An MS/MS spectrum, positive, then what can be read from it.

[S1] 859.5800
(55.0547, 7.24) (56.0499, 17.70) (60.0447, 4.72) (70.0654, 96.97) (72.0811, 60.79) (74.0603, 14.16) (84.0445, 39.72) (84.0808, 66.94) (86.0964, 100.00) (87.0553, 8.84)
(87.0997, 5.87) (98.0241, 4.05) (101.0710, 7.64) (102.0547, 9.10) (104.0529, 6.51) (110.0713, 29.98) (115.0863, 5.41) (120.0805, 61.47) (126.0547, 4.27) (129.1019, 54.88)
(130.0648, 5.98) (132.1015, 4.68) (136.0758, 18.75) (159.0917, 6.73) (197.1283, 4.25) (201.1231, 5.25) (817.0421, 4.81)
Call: Ion formula probably C52H79N2O8+. Another ion of the same compound would help confirm this. RT 4.2 min.
Fragment ions: 55.0547: C4H7+ | 56.0499: C3H6N+ | 60.0447: C2H6NO+ | 70.0654: C4H8N+ | 72.0811: C4H10N+ | 74.0603: C3H8NO+ | 84.0445: C4H6NO+ | 84.0808: C5H10N+ | 86.0964: C5H12N+ | 87.0553: C3H7N2O+ | 98.0241: C4H4NO2+ | 101.0710: C4H9N2O+ | 102.0547: C4H8NO2+ | 115.0863: C5H11N2O+ | 120.0805: C8H10N+ | 126.0547: C6H8NO2+ | 130.0648: C9H8N+ | 132.1015: C6H14NO2+ | 136.0758: C8H10NO+ | 159.0917: C10H11N2+ | 197.1283: C10H17N2O2+ | 201.1231: C9H17N2O3+

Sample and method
Organism: Mus musculus
Acquired on: Q Exactive
Preparation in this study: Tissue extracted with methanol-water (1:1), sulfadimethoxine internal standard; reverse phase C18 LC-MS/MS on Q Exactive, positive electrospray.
Sample metadata: method: reverse phase C18, positive ESI, Q Exactive; material: duodenum; extract: methanol-water (1:1)
Title: ABX 3D Mouse Plates 1-16
Repository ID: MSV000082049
